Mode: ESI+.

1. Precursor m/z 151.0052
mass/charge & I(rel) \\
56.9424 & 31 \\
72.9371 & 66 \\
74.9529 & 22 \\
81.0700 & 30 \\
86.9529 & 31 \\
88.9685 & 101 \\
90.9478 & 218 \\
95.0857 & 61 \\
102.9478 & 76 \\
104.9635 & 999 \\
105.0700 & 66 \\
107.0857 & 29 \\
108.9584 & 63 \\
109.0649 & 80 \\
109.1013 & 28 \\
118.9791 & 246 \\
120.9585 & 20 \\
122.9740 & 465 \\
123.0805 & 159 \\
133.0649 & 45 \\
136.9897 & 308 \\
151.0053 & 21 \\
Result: Reads as inorganic or metal-containing ion. Retention time: 671 s.

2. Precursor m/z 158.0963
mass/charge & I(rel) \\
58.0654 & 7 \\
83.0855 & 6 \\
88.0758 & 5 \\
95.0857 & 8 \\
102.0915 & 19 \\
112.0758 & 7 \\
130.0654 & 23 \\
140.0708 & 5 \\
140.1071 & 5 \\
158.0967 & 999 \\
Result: Tentative composition C11H12N+. Retention time: 671 s.

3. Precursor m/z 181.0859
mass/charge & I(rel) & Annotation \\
84.9599 & 52 &  \\
93.0700 & 127 & C7H9+ loss of C3H4O3 \\
95.0858 & 42 & C7H11+ loss of C3H2O3 \\
107.0857 & 248 & C8H11+ loss of C2H2O3 \\
111.0807 & 60 & C7H11O+ loss of C3H2O2 \\
121.0650 & 154 & C8H9O+ loss of C2H4O2 \\
121.1013 & 123 &  \\
123.0807 & 84 & C8H11O+ loss of C2H2O2 \\
125.0599 & 43 & C7H9O2+ loss of C3H4O \\
135.0806 & 551 & C9H11O+ loss of CH2O2 \\
135.1168 & 52 &  \\
137.0599 & 53 & C8H9O2+ loss of C2H4O \\
137.0961 & 49 & C9H13O+ loss of CO2 \\
139.0755 & 251 & C8H11O2+ loss of C2H2O \\
149.0235 & 999 &  \\
153.0911 & 79 & C9H13O2+ loss of CO \\
163.0392 & 539 &  \\
163.0607 & 82 &  \\
163.0756 & 200 & C10H11O2+ loss of H2O \\
163.1119 & 98 &  \\
167.0559 & 49 &  \\
181.0862 & 920 & precursor \\
Result: Composition C10H13O3+; not identified further. Retention time: 672 s.

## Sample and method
Acquired on: Q Exactive HF
Study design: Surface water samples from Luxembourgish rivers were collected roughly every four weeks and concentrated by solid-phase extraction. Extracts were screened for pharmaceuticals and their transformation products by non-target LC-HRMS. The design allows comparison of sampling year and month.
Material: river surface water
Method: LC-HRMS Q Exactive HF, positive mode
Setting: river, Luxembourg monitoring
Extract: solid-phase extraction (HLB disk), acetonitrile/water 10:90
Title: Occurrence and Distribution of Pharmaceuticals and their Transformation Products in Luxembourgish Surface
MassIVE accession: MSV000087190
